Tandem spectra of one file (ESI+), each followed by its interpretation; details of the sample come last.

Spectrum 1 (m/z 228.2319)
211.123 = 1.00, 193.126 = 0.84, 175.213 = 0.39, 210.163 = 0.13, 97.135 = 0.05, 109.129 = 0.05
Ion formula probably C14H30NO+. A better scan would help confirm this. Much of the strong signal is not assigned to this ion. tR 10.4 min.

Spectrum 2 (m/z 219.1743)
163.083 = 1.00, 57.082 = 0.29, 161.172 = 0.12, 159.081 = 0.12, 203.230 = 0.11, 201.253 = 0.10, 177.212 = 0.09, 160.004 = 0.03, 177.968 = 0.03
Ion formula probably C15H23O+. A better scan would help confirm this. Much of the strong signal is not assigned to this ion. tR 12.6 min.

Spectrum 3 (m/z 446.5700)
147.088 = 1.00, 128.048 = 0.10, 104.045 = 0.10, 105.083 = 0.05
Likely siloxane background ion. A better scan would help confirm this. tR 11.8 min.

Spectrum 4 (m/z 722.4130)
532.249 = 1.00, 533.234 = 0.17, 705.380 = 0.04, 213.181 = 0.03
Ion formula probably C42H57N3NaO6+. A better scan would help confirm this. tR 10.9 min.

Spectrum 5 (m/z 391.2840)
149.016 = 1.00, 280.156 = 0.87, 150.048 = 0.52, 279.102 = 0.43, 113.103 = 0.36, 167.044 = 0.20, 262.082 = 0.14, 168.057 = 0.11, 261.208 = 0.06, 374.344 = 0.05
Ion formula probably C24H39O4+. A better scan would help confirm this. Much of the strong signal is not assigned to this ion. tR 12.5 min.

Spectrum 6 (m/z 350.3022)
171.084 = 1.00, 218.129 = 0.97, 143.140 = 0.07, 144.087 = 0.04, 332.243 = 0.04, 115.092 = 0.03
Composition C20H41NNaO2+; not identified further. Another ion of the same compound would help confirm this. tR 10.9 min.

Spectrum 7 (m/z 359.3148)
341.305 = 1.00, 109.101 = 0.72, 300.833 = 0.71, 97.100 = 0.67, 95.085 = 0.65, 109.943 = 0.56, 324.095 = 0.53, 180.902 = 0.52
Probably MG 18:0, C21H42O4, as [M+H]+. tR 11.8 min.

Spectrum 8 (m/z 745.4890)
219.134 = 1.00 C9H19N2O4+, 728.460 = 0.29, 672.333 = 0.12, 727.648 = 0.08, 203.103 = 0.06 C8H15N2O4+
Tentatively CC(C)(C)c1cc(O)ccc1Cn1c(=O)n(Cc2cc(C(C)(C)C)c(O)c(C(C)(C)C)c2)c(=O)n(Cc2cc(C(C)(C)C)c(O)c(C(C)(C)C)c2)c1=O or a related isomer (C44H61N3O6, [M+NH4]+). Another ion of the same compound would help confirm this. tR 11.2 min.

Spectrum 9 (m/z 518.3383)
389.188 = 1.00 C22H30O4P+, 445.250 = 0.79 C26H38O4P+, 501.313 = 0.36 C30H46O4P+, 133.083 = 0.06, 333.123 = 0.06, 217.141 = 0.05
Ion formula probably C30H49NO4P+. Another ion of the same compound would help confirm this. tR 11.4 min.

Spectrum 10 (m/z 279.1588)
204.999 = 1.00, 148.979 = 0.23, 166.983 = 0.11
Ion formula probably C16H23O4+. Much of the strong signal is not assigned to this ion. tR 11.5 min.

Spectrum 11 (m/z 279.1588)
149.023 = 1.00 C8H5O3+
Likely formula C16H22O4 ([M+H]+, ion C16H23O4+). tR 9.8 min.
Ranked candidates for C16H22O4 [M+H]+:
  30% Dibutyl phthalate, CCCCOC(=O)c1ccccc1C(=O)OCCCC
  6% Diisobutyl phthalate, CC(C)COC(=O)c1ccccc1C(=O)OCC(C)C
  4% Octyl hydrogen phthalate, CCCCCCCCOC(=O)c1ccccc1C(=O)O
  60% not listed

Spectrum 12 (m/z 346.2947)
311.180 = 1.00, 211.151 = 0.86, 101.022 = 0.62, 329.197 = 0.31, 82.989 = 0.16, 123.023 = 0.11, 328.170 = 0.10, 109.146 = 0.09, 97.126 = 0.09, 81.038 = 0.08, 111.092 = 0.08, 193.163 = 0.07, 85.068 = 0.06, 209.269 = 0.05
Ion formula probably C19H40NO4+. A better scan would help confirm this. Much of the strong signal is not assigned to this ion. tR 10.2 min.

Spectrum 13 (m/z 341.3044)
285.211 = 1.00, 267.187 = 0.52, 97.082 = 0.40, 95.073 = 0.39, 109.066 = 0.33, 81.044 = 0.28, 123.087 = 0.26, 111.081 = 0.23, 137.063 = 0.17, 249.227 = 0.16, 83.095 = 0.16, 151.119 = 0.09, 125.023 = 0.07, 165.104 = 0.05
Ion formula probably C21H41O3+. A better scan would help confirm this. Much of the strong signal is not assigned to this ion. tR 11.8 min.

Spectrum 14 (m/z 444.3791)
342.275 = 1.00 C18H36N3O3+, 132.077 = 0.97 C4H10N3O2+, 234.101 = 0.04, 114.066 = 0.03
Ion formula probably C24H50N3O4+. A better scan would help confirm this. tR 9.8 min.

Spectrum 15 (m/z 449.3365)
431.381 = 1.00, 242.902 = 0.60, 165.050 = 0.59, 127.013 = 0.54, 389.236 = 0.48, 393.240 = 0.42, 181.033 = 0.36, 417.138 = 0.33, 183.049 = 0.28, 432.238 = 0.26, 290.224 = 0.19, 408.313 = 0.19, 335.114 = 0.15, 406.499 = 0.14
Ion formula probably C26H45N2O4+. A better scan would help confirm this. Much of the strong signal is not assigned to this ion. tR 11.4 min.

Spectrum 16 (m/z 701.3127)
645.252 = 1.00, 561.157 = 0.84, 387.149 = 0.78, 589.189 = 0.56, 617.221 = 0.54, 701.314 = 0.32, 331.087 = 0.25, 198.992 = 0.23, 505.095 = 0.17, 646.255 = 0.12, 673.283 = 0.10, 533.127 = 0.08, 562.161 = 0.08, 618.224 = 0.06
Losses from the precursor: C4H8 to 645.252. Candidate ion formulas, none certain: C35H50NaO13+ 0.26. tR 10.6 min.

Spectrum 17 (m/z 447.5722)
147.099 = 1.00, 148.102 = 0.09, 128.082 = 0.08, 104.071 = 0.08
Small ions: 128.082 C5H10N3O+, 104.071 C4H10NO2+. tR 11.7 min.

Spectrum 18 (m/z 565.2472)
509.186 = 1.00 C25H35O7P2+, 223.052 = 0.72 C11H12O3P+, 279.115 = 0.60 C15H20O3P+, 453.123 = 0.60 C21H27O7P2+, 271.206 = 0.37 C19H27O+, 565.249 = 0.30 precursor, 215.143 = 0.29 C15H19O+, 335.178 = 0.18 C19H28O3P+, 397.061 = 0.12 C17H19O7P2+, 377.092 = 0.09 C15H23O7P2+, 159.081 = 0.09 C11H11O+, 297.125 = 0.09 C15H22O4P+, 241.063 = 0.08 C11H14O4P+, 213.164 = 0.07 C16H21+
Ion formula probably C29H43O7P2+. tR 12.1 min.

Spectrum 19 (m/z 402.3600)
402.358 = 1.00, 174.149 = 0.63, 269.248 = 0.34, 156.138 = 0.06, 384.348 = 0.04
Small ions: 174.149 C9H20NO2+, 156.138 C9H18NO+. tR 10.4 min.

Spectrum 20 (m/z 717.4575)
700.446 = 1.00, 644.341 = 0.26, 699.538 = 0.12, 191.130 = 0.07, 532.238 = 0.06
Ion formula probably C42H61N4O6+. A better scan would help confirm this. Much of the strong signal is not assigned to this ion. tR 10.9 min.

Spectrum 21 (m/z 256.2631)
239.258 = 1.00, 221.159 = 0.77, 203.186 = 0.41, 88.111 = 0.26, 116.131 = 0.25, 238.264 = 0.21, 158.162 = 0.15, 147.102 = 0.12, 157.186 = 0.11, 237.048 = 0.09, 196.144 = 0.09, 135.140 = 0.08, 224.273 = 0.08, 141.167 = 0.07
Ion formula probably C16H34NO+. A better scan would help confirm this. tR 10.1 min.

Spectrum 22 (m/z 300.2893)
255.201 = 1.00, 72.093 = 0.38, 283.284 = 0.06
Composition C18H38NO2+; not identified further. Much of the strong signal is not assigned to this ion. tR 9.9 min.

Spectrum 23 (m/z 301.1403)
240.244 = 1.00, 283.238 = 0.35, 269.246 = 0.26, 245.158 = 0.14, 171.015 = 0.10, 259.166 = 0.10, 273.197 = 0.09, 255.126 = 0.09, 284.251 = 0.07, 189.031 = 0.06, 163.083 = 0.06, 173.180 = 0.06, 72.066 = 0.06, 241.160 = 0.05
Composition C16H22NaO4+; not identified further. A better scan would help confirm this. tR 12.1 min.

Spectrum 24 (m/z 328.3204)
328.321 = 1.00 precursor, 311.294 = 0.97 C20H39O2+, 310.310 = 0.30 C20H40NO+, 95.085 = 0.12 C7H11+, 109.101 = 0.08 C8H13+, 97.101 = 0.06 C7H13+, 267.268 = 0.06 C18H35O+, 123.117 = 0.06 C9H15+, 111.117 = 0.04
[M+H]+ of C20H41NO2; probably NAE 18:0, CCCCCCCCCCCCCCCCCC(=O)NCCO or a near isomer. Class: Organonitrogen compounds. tR 10.8 min.
Ranked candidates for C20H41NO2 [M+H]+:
  70% NAE 18:0, CCCCCCCCCCCCCCCCCC(=O)NCCO
  30% not listed

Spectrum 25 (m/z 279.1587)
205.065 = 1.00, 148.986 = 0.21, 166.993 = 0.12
Ion formula probably C16H23O4+. Much of the strong signal is not assigned to this ion. tR 12.0 min.

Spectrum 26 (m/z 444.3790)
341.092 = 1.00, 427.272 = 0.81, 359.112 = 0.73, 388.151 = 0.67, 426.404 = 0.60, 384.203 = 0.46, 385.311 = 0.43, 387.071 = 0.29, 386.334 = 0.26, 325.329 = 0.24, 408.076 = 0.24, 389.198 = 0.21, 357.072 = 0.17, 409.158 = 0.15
Likely siloxane background ion. A better scan would help confirm this. tR 10.3 min.

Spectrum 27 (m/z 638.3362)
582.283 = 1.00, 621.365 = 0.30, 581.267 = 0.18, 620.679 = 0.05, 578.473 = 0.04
Composition C33H54NO7P2+; not identified further. Another ion of the same compound would help confirm this. tR 12.4 min.

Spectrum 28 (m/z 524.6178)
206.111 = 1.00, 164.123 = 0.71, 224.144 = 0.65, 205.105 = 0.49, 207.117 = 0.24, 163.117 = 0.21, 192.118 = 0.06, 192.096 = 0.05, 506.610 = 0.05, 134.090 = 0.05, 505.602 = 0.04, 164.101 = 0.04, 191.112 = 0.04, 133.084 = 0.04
Likely inorganic or metal-containing ion. A better scan would help confirm this. tR 11.9 min.

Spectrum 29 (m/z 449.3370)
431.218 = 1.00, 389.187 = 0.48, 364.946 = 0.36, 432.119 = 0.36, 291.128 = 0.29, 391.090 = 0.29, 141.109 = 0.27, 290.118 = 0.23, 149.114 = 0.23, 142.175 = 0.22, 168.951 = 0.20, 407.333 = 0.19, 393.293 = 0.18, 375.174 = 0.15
Composition C26H45N2O4+; not identified further. A better scan would help confirm this. Much of the strong signal is not assigned to this ion. tR 12.5 min.

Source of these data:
Source: Homo sapiens
MS platform: LTQ Velos ETD
Study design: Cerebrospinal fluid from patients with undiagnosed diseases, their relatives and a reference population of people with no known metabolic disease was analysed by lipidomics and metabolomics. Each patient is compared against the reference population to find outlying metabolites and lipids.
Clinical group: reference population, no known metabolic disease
Material: cerebrospinal fluid
Method: LC-MS/MS lipidomics, positive mode
Study: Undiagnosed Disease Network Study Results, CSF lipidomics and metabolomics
